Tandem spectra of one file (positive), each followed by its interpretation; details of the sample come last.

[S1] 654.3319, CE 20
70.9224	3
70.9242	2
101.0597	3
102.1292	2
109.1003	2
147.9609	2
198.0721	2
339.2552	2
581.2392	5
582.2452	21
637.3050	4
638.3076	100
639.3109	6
Tentative composition C33H54NO8P2+. This spectrum alone may not be enough to confirm it. tR 920 s.

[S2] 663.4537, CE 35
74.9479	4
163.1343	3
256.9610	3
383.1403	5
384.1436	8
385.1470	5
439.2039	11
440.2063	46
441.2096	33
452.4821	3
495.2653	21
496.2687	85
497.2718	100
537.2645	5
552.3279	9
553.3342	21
Tentative composition C42H64O4P+. Much of the strong signal is not assigned to this ion. tR 921 s.

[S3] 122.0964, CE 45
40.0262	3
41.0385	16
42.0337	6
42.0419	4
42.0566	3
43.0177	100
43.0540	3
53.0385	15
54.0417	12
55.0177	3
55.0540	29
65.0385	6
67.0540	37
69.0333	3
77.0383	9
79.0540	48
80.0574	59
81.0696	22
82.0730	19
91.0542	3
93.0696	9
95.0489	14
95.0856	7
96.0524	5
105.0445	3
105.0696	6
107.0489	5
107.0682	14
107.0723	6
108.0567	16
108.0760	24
Tentative composition C8H12N+. Much of the strong signal is not assigned to this ion. tR 921 s.

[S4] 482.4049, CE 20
89.0594	21
90.0627	4
97.0645	3
123.0801	4
133.0856	23
134.0890	7
177.1119	10
178.1154	5
195.1222	2
239.1492	2
283.1749	100	C12H27O7+ (loss of C13H29N)
284.1783	87
285.1798	7
Ion C25H56NO7+, likely [M+NH4]+ of C25H52O7; structure open. Class: Organooxygen compounds. A better scan would help confirm this. (p = 0.89). tR 921 s.
Possible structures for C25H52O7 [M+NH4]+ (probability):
0.34 CCCCCCCCCCCCCOCCOCCOCCOCCOCCOCCO
0.66 other

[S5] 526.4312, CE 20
89.0594	21
90.0627	3
97.0644	3
99.0437	3
109.1008	2
113.0594	2
123.0800	3
133.0856	31
134.0889	9
177.1119	13
178.1152	4
221.1379	3
222.1420	2
239.1484	2
240.1523	2
283.1742	3
284.1783	3
327.2010	89	C14H31O8+ (loss of C13H29N)
328.2043	100
329.2060	7
Ion C27H60NO8+, likely [M+NH4]+ of C27H56O8; structure open. Class: Organooxygen compounds. (p = 0.88). tR 922 s.
Possible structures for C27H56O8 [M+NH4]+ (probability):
0.18 CCCCCCCCCCCCCOCCOCCOCCOCCOCCOCCOCCO
0.06 CCCCCCCCCCCC(C)OCCOCCOCCOCCOCCOCCOCCO (in silico)
0.76 other

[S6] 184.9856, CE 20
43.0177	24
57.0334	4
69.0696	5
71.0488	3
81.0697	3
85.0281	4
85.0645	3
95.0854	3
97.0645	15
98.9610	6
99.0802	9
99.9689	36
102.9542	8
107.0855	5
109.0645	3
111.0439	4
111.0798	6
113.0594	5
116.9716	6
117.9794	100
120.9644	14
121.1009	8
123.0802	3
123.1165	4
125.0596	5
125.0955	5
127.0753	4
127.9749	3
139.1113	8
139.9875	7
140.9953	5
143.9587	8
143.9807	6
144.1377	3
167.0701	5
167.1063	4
Reads as inorganic or metal-containing ion. A better scan would help confirm this. (p = 0.78). tR 922 s.

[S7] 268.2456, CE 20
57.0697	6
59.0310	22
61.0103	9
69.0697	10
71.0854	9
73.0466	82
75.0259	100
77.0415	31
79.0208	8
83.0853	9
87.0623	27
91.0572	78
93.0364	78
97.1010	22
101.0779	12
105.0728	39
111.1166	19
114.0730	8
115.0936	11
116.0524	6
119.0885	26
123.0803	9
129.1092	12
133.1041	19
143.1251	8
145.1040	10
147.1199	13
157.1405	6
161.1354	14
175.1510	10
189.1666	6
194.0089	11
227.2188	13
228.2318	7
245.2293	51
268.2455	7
By mass alone: 57.0697 C4H9+. Formula: undetermined. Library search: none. tR 922 s.

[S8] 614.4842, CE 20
89.0594	31	C4H9O2+
95.0854	2
97.0644	6	C6H9O+
109.1007	4
113.0594	3
123.0800	6	C8H11O+
131.0698	3
133.0855	44	C6H13O3+
151.1474	2
177.1118	21	C8H17O4+
221.1380	7	C10H21O5+
265.1641	4
283.1749	2
309.1906	3
327.2008	4
355.0686	3
356.0690	4
371.2267	5	C16H35O9+
415.2533	100	C18H39O10+ (loss of C13H29N)
416.2567	4
597.4567	4
614.4821	13	C31H68NO10+ precursor
Ion C31H68NO10+, likely [M+NH4]+ of C31H64O10; structure open. (p = 0.81). tR 923 s.
Possible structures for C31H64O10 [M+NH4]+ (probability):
0.05 CCCCCCCCCCCCCOCCOCCOCCOCCOCCOCCOCCOCCOCCO
0.05 CCCCCCCC(CCCCC)OCCOCCOCCOCCOCCOCCOCCOCCOCCO
0.03 CCCCCCCCCCCC(C)OCCOCCOCCOCCOCCOCCOCCOCCOCCO (in silico)
0.87 other

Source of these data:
Organism: Homo sapiens
Mass spectrometer: Thermo Orbitrap Fusion Lumos Tribrid
Method: reversed-phase positive mode
Health: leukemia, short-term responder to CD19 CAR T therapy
Material: CAR-T cells
Treatment: untreated control
This injection: outcome: Short term responders
Title: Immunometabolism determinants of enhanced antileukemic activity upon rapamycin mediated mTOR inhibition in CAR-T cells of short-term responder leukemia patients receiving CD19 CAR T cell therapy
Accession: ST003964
